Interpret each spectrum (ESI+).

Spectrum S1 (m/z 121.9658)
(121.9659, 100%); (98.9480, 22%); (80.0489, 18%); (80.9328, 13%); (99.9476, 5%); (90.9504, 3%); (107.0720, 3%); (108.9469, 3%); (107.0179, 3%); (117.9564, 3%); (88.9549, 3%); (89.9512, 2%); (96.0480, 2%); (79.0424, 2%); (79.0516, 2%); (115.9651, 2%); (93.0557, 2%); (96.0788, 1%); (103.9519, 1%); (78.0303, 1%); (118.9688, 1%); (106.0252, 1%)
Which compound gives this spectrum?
Reads as inorganic or metal-containing ion. Retention time: 3.8 min.

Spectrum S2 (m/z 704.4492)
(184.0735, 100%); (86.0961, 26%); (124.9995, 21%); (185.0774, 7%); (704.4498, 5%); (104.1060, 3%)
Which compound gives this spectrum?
A weak lead: PC 28:3;O2, C36H66NO10P, [M+H]+. Retention time: 3.9 min.
Peak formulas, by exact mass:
  m/z 86.0961 C5H12N+
  m/z 124.9995 C2H6O4P+
  m/z 184.0735 C5H15NO4P+
  m/z 704.4498 C36H67NO10P+ precursor

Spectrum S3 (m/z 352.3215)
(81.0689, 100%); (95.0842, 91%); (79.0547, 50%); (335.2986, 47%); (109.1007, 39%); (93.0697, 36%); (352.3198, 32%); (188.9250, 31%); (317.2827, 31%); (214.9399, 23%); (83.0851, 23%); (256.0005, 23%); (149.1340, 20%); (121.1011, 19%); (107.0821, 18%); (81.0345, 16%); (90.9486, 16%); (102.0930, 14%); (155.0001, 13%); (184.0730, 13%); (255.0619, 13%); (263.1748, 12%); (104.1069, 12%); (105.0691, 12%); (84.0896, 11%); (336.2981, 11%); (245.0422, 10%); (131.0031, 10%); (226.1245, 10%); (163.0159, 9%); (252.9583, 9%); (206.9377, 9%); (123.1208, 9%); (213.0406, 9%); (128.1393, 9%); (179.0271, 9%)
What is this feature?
Tentative composition C22H42NO2+. Retention time: 3.9 min.
Peak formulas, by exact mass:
  m/z 79.0547 C6H7+
  m/z 81.0345 C5H5O+
  m/z 81.0689 C6H9+
  m/z 83.0851 C6H11+
  m/z 93.0697 C7H9+
  m/z 95.0842 C7H11+
  m/z 105.0691 C8H9+
  m/z 109.1007 C8H13+
  m/z 121.1011 C9H13+
  m/z 317.2827 C22H37O+ (loss of H2O + NH3)
  m/z 352.3198 C22H42NO2+ precursor

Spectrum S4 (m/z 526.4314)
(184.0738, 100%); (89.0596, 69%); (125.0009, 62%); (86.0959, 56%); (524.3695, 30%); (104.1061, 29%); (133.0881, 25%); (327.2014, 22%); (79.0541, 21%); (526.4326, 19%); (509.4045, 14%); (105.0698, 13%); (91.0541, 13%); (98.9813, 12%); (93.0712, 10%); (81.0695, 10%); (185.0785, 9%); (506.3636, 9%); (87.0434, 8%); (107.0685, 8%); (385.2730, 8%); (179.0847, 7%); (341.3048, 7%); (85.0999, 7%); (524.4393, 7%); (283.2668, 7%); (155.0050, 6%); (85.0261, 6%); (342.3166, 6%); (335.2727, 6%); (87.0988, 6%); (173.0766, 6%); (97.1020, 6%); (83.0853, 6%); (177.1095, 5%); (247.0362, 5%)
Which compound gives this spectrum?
Neutral losses: NH3 to 509.4045. No formula scored well. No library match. Retention time: 3.9 min.

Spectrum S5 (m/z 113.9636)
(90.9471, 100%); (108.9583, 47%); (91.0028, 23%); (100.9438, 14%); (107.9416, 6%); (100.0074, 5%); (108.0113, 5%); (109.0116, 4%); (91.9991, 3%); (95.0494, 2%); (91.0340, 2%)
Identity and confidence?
Likely iron adduct ion: FeC2H4NO+. This scan alone may not settle the call. Retention time: 3.9 min.

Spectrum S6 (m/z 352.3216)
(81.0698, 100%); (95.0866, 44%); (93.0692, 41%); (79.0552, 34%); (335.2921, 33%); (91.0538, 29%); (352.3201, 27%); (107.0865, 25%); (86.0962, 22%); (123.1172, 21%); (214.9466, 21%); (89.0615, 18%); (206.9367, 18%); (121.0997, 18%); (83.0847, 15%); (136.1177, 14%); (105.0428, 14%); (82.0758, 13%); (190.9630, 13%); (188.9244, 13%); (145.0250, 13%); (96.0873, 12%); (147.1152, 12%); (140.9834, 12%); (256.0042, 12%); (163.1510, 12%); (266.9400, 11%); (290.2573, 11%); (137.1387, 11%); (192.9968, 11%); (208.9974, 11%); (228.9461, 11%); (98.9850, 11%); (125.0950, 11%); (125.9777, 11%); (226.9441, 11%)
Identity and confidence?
Tentative composition C22H42NO2+. Retention time: 3.9 min.
Peak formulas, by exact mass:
  m/z 79.0552 C6H7+
  m/z 81.0698 C6H9+
  m/z 83.0847 C6H11+
  m/z 86.0962 C5H12N+
  m/z 91.0538 C7H7+
  m/z 93.0692 C7H9+
  m/z 95.0866 C7H11+
  m/z 107.0865 C8H11+
  m/z 121.0997 C9H13+
  m/z 123.1172 C9H15+
  m/z 125.0950 C8H13O+
  m/z 147.1152 C11H15+
  m/z 335.2921 C22H39O2+ (loss of NH3)
  m/z 352.3201 C22H42NO2+ precursor

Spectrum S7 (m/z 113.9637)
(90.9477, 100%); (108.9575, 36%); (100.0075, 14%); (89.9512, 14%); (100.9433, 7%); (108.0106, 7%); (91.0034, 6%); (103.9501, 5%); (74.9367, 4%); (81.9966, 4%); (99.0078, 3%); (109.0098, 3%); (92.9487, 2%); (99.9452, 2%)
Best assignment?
Reads as inorganic or metal-containing ion. Retention time: 4.0 min.

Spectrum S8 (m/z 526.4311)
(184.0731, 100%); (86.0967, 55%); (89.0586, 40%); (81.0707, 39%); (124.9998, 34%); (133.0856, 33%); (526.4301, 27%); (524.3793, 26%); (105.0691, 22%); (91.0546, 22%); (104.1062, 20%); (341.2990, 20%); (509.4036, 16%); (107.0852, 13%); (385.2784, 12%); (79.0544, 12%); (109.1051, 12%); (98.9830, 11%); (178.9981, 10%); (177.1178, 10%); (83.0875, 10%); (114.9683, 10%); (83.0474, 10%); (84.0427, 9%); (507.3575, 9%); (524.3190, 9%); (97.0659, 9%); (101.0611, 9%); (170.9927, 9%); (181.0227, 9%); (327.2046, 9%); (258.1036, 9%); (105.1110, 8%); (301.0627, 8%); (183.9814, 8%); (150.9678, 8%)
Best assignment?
Neutral losses: NH3 to 509.4036. No formula scored well. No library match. Retention time: 4.0 min.

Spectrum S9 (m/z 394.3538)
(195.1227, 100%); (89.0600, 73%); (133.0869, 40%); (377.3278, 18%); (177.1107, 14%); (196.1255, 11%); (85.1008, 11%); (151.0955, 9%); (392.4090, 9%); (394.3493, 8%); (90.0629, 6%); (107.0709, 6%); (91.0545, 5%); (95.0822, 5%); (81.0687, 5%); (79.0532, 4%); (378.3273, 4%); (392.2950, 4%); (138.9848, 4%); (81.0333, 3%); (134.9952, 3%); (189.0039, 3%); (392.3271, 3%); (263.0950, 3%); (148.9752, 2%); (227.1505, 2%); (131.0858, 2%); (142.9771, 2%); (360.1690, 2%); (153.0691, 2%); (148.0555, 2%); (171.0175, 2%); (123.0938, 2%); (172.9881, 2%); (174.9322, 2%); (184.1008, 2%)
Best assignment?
Neutral losses: NH3 to 377.3278. No formula scored well. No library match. Retention time: 4.0 min.

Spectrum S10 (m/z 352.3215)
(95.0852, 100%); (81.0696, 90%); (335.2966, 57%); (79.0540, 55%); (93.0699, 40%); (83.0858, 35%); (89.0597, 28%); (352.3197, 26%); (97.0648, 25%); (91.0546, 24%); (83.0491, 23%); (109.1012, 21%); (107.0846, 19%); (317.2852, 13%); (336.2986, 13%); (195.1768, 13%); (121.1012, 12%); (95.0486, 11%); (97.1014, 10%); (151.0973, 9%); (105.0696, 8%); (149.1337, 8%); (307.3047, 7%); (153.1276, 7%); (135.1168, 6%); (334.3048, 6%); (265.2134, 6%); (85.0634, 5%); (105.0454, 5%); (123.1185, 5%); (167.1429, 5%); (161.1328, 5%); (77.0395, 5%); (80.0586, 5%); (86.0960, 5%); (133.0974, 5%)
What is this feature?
A weak lead: FA 22:3, C22H38O2, [M+NH4]+. Retention time: 4.0 min.
Peak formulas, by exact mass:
  m/z 77.0395 C6H5+
  m/z 79.0540 C6H7+
  m/z 81.0696 C6H9+
  m/z 83.0491 C5H7O+
  m/z 83.0858 C6H11+
  m/z 85.0634 C5H9O+
  m/z 91.0546 C7H7+
  m/z 93.0699 C7H9+
  m/z 95.0486 C6H7O+
  m/z 95.0852 C7H11+
  m/z 97.0648 C6H9O+
  m/z 97.1014 C7H13+
  m/z 105.0696 C8H9+
  m/z 107.0846 C8H11+
  m/z 109.1012 C8H13+
  m/z 121.1012 C9H13+
  m/z 135.1168 C10H15+
  m/z 149.1337 C11H17+
  m/z 153.1276 C10H17O+
  m/z 161.1328 C12H17+
  m/z 167.1429 C11H19O+
  m/z 265.2134 C17H29O2+ (loss of C5H13N)
  m/z 317.2852 C22H37O+ (loss of H2O + NH3)
  m/z 335.2966 C22H39O2+ (loss of NH3)
  m/z 352.3197 C22H42NO2+ precursor

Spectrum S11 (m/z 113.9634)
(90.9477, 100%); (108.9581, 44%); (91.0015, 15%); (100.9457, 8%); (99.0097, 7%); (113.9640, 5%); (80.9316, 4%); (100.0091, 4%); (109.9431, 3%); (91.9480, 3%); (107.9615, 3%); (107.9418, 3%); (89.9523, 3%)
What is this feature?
Reads as inorganic or metal-containing ion. Retention time: 4.0 min.

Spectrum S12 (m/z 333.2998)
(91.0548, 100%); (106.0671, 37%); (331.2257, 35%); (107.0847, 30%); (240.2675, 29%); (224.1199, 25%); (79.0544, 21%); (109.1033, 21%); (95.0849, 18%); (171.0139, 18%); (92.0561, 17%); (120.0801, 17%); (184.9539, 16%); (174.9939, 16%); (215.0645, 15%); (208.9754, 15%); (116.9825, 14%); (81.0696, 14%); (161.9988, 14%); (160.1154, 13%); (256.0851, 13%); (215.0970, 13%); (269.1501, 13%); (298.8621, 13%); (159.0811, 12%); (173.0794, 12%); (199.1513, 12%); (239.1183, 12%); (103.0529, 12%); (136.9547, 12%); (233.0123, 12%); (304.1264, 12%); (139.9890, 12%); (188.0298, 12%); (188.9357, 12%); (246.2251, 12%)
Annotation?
No formula scored well. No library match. Retention time: 4.0 min.

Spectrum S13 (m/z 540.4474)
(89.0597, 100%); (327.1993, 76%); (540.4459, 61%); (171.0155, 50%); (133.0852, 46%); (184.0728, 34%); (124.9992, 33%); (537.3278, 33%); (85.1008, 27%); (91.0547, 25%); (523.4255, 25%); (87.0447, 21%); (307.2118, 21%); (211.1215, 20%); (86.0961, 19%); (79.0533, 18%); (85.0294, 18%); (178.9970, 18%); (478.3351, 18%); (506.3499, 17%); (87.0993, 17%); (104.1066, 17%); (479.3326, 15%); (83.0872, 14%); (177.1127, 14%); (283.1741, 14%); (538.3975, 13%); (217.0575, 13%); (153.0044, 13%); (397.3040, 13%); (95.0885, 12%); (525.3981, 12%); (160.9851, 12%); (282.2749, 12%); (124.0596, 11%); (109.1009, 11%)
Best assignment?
No formula scored well. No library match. Retention time: 4.1 min.

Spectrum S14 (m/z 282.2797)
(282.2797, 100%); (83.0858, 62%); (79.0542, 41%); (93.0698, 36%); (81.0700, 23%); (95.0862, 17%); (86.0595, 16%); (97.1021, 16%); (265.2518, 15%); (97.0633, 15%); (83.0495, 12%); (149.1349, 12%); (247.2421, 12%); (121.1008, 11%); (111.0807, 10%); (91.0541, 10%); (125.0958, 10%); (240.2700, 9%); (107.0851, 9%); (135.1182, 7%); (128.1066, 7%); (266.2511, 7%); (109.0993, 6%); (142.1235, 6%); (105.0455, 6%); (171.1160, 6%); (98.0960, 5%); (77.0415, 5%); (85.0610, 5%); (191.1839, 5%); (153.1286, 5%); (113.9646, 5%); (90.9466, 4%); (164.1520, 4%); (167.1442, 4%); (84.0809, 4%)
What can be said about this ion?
Ion formula C18H36NO+; adduct and structure open. Retention time: 4.1 min.
Peak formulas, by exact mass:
  m/z 79.0542 C6H7+
  m/z 81.0700 C6H9+
  m/z 83.0495 C5H7O+
  m/z 83.0858 C6H11+
  m/z 84.0809 C5H10N+
  m/z 86.0595 C4H8NO+
  m/z 91.0541 C7H7+
  m/z 93.0698 C7H9+
  m/z 95.0862 C7H11+
  m/z 97.0633 C6H9O+
  m/z 97.1021 C7H13+
  m/z 98.0960 C6H12N+
  m/z 107.0851 C8H11+
  m/z 111.0807 C7H11O+
  m/z 121.1008 C9H13+
  m/z 125.0958 C8H13O+
  m/z 128.1066 C7H14NO+
  m/z 135.1182 C10H15+
  m/z 142.1235 C8H16NO+
  m/z 153.1286 C10H17O+
  m/z 167.1442 C11H19O+
  m/z 240.2700 C16H34N+ (loss of C2H2O)
  m/z 247.2421 C18H31+ (loss of H2O + NH3)
  m/z 265.2518 C18H33O+ (loss of NH3)
  m/z 282.2797 C18H36NO+ precursor

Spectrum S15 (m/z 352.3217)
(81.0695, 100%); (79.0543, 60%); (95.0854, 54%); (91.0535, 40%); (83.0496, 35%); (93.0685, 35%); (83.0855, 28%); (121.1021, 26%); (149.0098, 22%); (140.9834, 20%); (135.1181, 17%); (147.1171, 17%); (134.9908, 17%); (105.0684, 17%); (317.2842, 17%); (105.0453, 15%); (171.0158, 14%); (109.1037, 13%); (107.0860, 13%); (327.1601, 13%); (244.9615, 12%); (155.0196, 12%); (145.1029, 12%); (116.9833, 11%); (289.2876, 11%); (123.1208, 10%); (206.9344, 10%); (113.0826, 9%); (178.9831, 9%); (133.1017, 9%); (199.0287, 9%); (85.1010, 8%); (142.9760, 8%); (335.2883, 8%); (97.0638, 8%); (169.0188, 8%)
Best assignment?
Tentative composition C22H42NO2+. Retention time: 4.1 min.
Peak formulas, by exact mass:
  m/z 79.0543 C6H7+
  m/z 81.0695 C6H9+
  m/z 83.0496 C5H7O+
  m/z 83.0855 C6H11+
  m/z 85.1010 C6H13+
  m/z 91.0535 C7H7+
  m/z 93.0685 C7H9+
  m/z 95.0854 C7H11+
  m/z 97.0638 C6H9O+
  m/z 105.0684 C8H9+
  m/z 107.0860 C8H11+
  m/z 121.1021 C9H13+
  m/z 133.1017 C10H13+
  m/z 135.1181 C10H15+
  m/z 147.1171 C11H15+
  m/z 289.2876 C21H37+ (loss of CH5NO2)
  m/z 317.2842 C22H37O+ (loss of H2O + NH3)

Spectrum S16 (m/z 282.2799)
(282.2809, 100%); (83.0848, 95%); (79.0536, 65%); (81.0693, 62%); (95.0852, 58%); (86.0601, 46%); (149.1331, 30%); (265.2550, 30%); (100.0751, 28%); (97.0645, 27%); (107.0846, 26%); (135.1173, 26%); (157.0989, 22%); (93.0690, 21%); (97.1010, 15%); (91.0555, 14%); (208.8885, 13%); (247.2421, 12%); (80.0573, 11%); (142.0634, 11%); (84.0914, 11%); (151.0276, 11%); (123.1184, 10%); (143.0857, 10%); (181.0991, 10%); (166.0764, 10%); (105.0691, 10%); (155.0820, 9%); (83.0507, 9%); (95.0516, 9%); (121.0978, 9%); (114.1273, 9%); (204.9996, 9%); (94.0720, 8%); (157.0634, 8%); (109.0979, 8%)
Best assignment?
Ion formula C18H36NO+; adduct and structure open. Retention time: 4.1 min.
Peak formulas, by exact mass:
  m/z 79.0536 C6H7+
  m/z 81.0693 C6H9+
  m/z 83.0507 C5H7O+
  m/z 83.0848 C6H11+
  m/z 86.0601 C4H8NO+
  m/z 91.0555 C7H7+
  m/z 93.0690 C7H9+
  m/z 95.0852 C7H11+
  m/z 97.0645 C6H9O+
  m/z 97.1010 C7H13+
  m/z 100.0751 C5H10NO+
  m/z 105.0691 C8H9+
  m/z 107.0846 C8H11+
  m/z 114.1273 C7H16N+
  m/z 135.1173 C10H15+
  m/z 149.1331 C11H17+
  m/z 247.2421 C18H31+ (loss of H2O + NH3)
  m/z 282.2809 C18H36NO+ precursor

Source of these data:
MS platform: maXis
Preparation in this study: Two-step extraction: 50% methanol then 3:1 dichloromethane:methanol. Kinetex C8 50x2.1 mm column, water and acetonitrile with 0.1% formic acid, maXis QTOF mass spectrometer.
Run type: pooled QC
Project: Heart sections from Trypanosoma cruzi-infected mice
